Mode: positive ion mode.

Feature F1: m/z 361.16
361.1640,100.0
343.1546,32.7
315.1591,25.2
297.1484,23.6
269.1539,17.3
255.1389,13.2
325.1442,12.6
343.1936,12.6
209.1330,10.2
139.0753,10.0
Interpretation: No confident match or formula. RT = 5.8 min

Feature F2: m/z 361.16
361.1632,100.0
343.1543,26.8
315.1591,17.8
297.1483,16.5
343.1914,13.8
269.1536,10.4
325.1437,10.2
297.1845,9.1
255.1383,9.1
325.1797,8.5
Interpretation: No annotation. RT = 6.5 min

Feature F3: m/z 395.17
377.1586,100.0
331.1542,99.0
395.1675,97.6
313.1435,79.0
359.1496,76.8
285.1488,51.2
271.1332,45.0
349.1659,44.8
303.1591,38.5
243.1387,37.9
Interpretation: No confident match or formula. RT = 5.9 min

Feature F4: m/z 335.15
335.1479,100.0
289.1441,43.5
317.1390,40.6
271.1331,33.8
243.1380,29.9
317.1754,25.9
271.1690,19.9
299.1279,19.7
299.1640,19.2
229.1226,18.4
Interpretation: No confident match or formula. RT = 5.7 min

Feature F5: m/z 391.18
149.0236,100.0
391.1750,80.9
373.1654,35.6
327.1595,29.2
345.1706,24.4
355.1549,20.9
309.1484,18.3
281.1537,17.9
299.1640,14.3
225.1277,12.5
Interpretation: Unknown. RT = 5.5 min

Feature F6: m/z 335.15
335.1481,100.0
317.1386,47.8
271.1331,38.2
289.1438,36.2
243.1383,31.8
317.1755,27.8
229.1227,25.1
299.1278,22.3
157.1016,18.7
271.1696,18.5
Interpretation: Unknown. RT = 5.6 min

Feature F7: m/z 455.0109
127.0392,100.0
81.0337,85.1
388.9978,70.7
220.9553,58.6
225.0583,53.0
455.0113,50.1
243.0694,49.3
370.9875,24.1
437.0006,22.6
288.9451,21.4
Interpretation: By mass alone: 127.0392 C6H7O3+, 81.0337 C5H5O+. RT = 5.6 min

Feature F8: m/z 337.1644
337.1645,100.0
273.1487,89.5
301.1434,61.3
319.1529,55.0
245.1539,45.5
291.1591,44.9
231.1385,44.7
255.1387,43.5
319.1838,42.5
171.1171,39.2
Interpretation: By mass alone: 171.1171 C13H15+. RT = 5.9 min

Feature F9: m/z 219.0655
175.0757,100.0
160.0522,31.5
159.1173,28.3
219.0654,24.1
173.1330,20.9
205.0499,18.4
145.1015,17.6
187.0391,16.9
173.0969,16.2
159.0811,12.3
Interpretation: Unassigned. RT = 5.9 min

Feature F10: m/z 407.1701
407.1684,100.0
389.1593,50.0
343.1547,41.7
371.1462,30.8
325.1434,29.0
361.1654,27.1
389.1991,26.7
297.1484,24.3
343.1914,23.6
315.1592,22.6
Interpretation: Unassigned. RT = 5.8 min

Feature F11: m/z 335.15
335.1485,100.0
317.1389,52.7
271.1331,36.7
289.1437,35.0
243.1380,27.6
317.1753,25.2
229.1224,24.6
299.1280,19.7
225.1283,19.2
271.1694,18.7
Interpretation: Not annotated. RT = 5.4 min

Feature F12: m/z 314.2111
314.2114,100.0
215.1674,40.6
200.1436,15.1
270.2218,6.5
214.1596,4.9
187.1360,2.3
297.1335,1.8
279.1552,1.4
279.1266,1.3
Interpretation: No annotation. RT = 6.1 min

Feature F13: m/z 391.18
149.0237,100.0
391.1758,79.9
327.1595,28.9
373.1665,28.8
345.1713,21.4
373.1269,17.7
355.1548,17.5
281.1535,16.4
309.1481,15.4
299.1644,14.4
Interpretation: Unknown. RT = 5.4 min

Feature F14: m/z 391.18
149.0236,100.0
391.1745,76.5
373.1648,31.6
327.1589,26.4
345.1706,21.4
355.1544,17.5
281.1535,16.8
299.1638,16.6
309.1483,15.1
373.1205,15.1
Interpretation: Likely calcium adduct ion: CaC17H34NO4Cl+. RT = 5.6 min

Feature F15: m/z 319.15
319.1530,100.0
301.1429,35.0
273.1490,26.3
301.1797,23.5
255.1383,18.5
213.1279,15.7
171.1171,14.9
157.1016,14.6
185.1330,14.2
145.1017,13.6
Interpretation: Unknown. RT = 6.6 min

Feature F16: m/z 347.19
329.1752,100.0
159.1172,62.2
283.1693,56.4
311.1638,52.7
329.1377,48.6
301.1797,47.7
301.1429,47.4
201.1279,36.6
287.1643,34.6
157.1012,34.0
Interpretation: No annotation. RT = 6.5 min

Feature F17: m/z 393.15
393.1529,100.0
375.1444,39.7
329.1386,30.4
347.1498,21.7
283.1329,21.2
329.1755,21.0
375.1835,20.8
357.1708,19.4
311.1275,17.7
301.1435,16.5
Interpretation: Likely calcium adduct ion: CaC15H31NO6S+. RT = 5.5 min

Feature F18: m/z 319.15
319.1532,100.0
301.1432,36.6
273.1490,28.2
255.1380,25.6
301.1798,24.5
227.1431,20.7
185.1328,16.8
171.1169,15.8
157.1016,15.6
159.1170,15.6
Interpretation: No confident match or formula. RT = 6.3 min

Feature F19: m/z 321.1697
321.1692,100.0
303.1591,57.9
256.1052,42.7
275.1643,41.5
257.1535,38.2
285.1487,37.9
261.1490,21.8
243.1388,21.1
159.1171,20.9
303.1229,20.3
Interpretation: Unassigned. RT = 6.5 min

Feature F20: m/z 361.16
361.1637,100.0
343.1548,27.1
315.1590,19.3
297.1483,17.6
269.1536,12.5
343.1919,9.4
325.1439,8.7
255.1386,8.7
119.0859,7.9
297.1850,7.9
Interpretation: By mass alone: 119.0859 C9H11+. RT = 6.2 min

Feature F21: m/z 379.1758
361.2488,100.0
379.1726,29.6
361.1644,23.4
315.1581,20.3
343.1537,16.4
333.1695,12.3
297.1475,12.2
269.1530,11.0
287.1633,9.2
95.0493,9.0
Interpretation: By mass alone: 95.0493 C6H7O+. RT = 6.3 min

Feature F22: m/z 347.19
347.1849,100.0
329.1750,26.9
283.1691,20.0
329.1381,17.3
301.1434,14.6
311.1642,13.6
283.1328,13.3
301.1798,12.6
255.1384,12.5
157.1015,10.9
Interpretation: Unassigned. RT = 6.4 min

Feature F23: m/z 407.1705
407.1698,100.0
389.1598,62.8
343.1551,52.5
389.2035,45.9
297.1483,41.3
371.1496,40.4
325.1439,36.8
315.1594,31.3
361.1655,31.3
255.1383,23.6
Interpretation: Not annotated. RT = 5.5 min

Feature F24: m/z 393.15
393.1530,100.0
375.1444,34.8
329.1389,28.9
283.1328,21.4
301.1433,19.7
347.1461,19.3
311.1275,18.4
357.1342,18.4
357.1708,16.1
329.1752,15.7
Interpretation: Likely calcium adduct ion: CaC15H31NO6S+. RT = 5.4 min

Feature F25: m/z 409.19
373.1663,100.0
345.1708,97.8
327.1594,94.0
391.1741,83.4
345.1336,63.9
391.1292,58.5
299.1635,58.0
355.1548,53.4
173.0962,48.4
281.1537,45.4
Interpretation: Likely calcium adduct ion: CaC17H36NO5Cl+. RT = 5.5 min

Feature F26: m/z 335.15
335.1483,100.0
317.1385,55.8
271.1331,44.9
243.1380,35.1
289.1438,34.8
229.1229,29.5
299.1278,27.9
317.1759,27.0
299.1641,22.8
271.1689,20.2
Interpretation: Unassigned. RT = 5.5 min

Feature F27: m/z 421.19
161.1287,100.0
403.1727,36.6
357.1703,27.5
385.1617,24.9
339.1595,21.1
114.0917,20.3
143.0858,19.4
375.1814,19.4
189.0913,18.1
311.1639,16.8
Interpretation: By mass alone: 161.1287 C7H17N2O2+, 143.0858 C11H11+, 114.0917 C6H12NO+. RT = 6.2 min

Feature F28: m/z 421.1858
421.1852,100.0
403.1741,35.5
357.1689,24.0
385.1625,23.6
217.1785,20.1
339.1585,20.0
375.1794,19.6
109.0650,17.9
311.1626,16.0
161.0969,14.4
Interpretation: By mass alone: 109.0650 C7H9O+. RT = 6.1 min

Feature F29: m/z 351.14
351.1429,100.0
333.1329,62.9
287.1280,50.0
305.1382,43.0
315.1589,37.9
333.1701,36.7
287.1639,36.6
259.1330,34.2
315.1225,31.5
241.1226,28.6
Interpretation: No confident match or formula. RT = 5.5 min

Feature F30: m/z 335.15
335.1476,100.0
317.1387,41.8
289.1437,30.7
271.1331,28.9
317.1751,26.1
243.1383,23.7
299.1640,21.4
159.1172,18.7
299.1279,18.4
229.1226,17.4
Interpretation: No confident match or formula. RT = 6.0 min

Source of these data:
Source given for the study: environmental samples
Instrument: Q Exactive
Sample: extract: PPL solid-phase extraction, methanol elution; material: seawater dissolved organic matter; method: C18 reverse phase, positive ESI, Q Exactive; latitude and longitude as deposited: 34.85 N, 121.50 W
Project: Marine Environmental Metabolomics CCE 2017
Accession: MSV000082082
